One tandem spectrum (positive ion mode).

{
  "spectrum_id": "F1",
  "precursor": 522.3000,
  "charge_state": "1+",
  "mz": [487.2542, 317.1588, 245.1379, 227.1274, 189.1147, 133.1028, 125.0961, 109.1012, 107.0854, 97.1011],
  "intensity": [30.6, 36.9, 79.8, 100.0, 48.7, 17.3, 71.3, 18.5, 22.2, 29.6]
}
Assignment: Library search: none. Formula: undetermined. By mass alone: 109.1012 C8H13+, 107.0854 C8H11+, 97.1011 C7H13+. Eluted at 220 s.

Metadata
Source: Homo sapiens
MS platform: Q Exactive
Preparation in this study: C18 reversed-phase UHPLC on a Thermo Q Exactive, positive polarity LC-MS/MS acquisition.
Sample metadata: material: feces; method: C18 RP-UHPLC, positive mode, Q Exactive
Data set: ONR HumanStudy
Tags: Sleep
